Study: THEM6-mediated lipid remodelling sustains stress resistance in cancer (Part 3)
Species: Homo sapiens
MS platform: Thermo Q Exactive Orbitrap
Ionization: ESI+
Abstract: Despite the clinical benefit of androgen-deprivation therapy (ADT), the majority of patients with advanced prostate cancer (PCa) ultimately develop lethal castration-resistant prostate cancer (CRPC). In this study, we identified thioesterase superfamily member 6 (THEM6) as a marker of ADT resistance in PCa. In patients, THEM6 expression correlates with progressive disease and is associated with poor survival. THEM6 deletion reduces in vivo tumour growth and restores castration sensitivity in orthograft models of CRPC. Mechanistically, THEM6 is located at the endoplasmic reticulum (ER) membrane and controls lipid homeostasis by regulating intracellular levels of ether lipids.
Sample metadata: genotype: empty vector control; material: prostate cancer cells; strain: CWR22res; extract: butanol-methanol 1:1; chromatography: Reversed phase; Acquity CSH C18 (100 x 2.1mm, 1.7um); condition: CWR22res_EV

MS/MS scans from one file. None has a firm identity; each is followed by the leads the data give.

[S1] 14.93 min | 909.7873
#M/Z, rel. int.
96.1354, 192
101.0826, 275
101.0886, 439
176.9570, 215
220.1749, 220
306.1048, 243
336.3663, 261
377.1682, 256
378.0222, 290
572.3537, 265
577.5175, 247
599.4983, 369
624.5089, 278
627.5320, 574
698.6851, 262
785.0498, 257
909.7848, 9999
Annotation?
Ion formula C57H106NaO6+; adduct and structure open. This ion alone may not settle the call.

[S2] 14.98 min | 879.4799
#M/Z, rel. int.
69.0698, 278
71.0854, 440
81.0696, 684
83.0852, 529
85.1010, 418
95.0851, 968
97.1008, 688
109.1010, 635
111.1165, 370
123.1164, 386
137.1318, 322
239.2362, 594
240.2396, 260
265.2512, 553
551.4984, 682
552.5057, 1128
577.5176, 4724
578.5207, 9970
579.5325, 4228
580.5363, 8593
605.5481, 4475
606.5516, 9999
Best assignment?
No annotation.

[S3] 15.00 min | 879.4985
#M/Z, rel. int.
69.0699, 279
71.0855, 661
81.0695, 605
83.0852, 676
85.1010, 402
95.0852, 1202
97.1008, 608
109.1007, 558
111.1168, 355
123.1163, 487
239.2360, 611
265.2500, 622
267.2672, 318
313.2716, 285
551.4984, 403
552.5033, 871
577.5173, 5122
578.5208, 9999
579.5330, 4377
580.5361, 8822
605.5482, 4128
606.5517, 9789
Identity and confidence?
Unknown.

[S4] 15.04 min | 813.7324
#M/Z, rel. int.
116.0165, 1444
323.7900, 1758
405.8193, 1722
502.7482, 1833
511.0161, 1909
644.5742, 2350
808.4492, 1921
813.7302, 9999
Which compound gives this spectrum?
Tentative composition C53H97O5+.

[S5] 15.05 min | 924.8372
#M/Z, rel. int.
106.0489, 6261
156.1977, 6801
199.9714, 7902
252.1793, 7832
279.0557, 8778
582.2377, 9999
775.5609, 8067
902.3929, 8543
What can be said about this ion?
Tentative composition C60H110NO5+. Much of the strong signal is not assigned to this ion.

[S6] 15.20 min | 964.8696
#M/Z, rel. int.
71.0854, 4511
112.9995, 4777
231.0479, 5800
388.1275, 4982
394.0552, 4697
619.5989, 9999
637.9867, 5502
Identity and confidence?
Tentative composition C63H114NO5+. This ion alone may not settle the call.

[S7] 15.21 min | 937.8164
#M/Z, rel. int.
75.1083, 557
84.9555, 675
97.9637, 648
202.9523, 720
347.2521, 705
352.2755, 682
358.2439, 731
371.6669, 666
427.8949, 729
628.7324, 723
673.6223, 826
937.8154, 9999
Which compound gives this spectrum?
Ion formula C59H110NaO6+; adduct and structure open. This ion alone may not settle the call.

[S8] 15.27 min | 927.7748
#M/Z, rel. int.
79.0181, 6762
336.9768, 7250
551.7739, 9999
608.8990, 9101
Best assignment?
Ion formula C57H108KO6+; adduct and structure open. This ion alone may not settle the call.

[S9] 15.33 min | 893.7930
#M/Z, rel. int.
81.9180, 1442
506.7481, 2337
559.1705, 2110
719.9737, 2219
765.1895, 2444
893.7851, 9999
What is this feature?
Ion formula C57H106NaO5+; adduct and structure open. This ion alone may not settle the call.

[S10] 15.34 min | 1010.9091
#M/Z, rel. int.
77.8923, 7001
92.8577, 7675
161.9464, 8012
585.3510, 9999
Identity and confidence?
Tentative composition C65H120NO6+. Much of the strong signal is not assigned to this ion.

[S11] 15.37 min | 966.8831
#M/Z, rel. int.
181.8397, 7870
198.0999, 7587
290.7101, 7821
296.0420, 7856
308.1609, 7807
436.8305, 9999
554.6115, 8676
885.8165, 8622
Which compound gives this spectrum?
Tentative composition C63H116NO5+. This ion alone may not settle the call. Much of the strong signal is not assigned to this ion.

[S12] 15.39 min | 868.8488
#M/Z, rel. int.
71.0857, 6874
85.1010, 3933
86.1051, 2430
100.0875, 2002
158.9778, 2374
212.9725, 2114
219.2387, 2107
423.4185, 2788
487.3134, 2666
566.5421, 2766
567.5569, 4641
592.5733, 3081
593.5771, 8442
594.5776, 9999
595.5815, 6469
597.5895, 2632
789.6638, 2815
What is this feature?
No confident match or formula.

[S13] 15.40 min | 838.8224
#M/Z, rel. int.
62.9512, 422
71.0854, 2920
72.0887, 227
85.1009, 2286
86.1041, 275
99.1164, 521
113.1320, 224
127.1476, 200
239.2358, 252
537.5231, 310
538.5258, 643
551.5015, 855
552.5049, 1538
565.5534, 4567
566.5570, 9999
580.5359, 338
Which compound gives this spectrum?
Tentative composition C53H108NO5+. Much of the strong signal is not assigned to this ion.

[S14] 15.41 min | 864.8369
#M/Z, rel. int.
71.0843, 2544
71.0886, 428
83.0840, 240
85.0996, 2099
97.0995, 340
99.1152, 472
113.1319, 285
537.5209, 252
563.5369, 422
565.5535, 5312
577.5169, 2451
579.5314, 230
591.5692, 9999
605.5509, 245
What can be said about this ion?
C55H110NO5+; most likely C55H106O5 as [M+NH4]+. No structure assigned. This scan alone may not settle the call.
Assigned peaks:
  m/z 71.0843 C5H11+
  m/z 563.5369 C37H71O3+
  m/z 565.5535 C37H73O3+
  m/z 591.5692 C39H75O3+

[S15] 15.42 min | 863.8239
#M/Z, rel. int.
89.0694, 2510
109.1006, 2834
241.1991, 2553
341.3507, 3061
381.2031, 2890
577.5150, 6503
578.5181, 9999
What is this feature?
Tentative composition C55H108NO5+. What was isolated is the M+1 isotope of that ion.
